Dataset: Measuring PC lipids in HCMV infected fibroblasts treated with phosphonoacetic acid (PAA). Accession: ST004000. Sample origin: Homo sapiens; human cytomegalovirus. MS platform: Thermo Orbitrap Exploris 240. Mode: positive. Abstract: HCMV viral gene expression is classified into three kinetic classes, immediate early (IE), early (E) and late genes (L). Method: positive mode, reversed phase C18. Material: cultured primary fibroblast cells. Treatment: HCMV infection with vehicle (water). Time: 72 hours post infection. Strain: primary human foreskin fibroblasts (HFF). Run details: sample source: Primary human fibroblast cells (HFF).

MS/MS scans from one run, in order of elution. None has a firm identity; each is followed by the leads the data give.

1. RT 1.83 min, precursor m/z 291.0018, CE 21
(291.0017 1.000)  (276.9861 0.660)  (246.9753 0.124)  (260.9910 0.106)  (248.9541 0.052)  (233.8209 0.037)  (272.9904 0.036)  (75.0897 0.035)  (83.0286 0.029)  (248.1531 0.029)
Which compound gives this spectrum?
Reads as inorganic or metal-containing ion.

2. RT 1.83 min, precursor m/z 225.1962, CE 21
(225.1961 1.000) [C13H25N2O+ precursor]  (102.1278 0.095) [C6H16N+]  (100.1121 0.067) [C6H14N+ (*NC1CCCCC1)]  (207.1373 0.027)  (88.1119 0.024) [C5H14N+]  (195.9392 0.019)  (108.9094 0.018)  (204.1603 0.017)
Annotation?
Likely Dicyclohexylurea, O=C(NC1CCCCC1)NC1CCCCC1 (C13H24N2O, [M+H]+). Class: Organic carbonic acids and derivatives.
Chance of each structure for C13H24N2O [M+H]+: Dicyclohexylurea, O=C(NC1CCCCC1)NC1CCCCC1 0.89; none of these 0.11

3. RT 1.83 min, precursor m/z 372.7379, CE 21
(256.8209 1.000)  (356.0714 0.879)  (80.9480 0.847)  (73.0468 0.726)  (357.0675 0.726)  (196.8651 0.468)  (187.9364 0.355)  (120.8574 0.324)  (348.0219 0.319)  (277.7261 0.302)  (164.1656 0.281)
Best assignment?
Reads as inorganic or metal-containing ion.

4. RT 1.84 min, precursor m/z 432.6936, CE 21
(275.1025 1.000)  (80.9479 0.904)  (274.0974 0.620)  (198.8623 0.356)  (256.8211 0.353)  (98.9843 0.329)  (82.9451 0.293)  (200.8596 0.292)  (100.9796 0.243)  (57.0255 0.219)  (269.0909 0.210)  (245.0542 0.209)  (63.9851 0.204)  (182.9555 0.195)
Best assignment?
Reads as inorganic or metal-containing ion. The spectrum may be mixed.

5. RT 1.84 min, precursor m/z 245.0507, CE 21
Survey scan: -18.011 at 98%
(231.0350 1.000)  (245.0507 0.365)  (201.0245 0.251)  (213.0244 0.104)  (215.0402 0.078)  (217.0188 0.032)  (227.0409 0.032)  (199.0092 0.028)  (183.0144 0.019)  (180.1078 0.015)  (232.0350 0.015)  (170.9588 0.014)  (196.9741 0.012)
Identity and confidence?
Neutral losses: CH4O to 213.0244. Ranked ion formulas (unconfirmed): C10H14ClN2OS+ (score 0.79, explains 76%); C9H14N2O2PS+ (score 0.16, explains 80%). Top candidate: [M+H]+ of C10H13ClN2OS. Under C10H14ClN2OS+: assigned ions: 231.0350 C9H12ClN2OS+, 215.0402 C9H12ClN2S+, 213.0244 C9H10ClN2S+, 201.0245 C8H10ClN2S+.

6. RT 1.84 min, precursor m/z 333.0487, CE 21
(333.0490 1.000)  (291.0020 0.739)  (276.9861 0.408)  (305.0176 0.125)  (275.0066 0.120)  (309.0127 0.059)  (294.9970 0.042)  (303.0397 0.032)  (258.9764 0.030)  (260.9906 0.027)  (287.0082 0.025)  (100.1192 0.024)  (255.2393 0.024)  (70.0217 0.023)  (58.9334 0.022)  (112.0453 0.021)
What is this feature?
Reads as metal adduct ion.

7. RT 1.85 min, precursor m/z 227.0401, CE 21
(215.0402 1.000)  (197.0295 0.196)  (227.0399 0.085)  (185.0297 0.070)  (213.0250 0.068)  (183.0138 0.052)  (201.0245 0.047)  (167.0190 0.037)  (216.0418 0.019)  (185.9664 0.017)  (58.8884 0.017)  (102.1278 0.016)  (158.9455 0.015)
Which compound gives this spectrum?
Neutral losses: CH2O to 197.0295. Ranked ion formulas (unconfirmed): C7H15O4S2+ (score 0.42, explains 80%); C10H12ClN2S+ (score 0.19, explains 45%).

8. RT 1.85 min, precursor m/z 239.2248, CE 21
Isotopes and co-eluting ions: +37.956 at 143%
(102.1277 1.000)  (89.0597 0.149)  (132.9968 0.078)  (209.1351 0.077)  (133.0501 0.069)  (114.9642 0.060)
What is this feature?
No annotation.

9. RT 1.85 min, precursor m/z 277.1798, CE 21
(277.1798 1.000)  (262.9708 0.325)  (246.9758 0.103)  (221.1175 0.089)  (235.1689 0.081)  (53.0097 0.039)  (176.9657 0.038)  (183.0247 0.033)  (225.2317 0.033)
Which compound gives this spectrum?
Unknown. The spectrum may be mixed.

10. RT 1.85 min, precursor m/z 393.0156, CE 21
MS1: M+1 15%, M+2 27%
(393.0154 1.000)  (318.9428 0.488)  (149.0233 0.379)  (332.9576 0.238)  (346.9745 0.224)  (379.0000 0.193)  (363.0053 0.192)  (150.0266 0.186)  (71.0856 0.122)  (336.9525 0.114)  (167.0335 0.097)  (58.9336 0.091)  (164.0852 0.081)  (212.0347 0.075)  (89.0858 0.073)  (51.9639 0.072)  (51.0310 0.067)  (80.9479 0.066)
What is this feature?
Neutral losses: CH2O to 363.0053, C2H6O to 346.9745, C4H8 to 336.9525. Ranked ion formulas (unconfirmed): C10H17O12S2+ (score 0.09, explains 68%).

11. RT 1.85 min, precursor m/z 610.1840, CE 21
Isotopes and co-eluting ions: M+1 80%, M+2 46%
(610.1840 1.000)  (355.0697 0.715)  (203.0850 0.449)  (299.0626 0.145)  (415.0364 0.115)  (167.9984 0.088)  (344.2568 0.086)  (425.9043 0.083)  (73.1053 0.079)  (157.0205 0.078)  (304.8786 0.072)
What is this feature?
Reads as siloxane background ion.

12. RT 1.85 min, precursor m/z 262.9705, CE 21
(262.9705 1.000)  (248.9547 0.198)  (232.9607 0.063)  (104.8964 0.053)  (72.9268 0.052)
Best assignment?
Reads as inorganic or metal-containing ion.

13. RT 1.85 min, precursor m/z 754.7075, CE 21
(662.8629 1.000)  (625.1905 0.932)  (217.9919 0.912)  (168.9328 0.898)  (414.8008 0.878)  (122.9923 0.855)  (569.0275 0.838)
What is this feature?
Ion formula probably C50H92NO3+. A better scan would help confirm this. Some main peaks are unassigned, so the spectrum may be mixed.

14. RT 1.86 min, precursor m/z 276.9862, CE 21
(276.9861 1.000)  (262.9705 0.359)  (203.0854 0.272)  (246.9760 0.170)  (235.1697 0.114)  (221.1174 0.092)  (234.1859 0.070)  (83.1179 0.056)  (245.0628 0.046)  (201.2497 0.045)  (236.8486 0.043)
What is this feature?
Reads as metal adduct ion.

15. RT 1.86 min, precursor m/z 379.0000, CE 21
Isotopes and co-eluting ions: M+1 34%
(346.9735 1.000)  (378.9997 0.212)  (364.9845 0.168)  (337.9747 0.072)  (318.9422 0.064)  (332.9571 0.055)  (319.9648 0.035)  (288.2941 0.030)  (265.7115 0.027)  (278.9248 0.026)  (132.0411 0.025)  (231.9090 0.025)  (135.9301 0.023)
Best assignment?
Reads as inorganic or metal-containing ion.

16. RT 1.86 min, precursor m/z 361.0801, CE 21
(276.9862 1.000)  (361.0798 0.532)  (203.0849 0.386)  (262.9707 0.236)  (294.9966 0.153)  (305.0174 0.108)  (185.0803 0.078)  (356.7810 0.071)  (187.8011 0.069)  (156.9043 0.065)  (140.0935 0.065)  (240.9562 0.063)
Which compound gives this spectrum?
Reads as metal adduct ion.
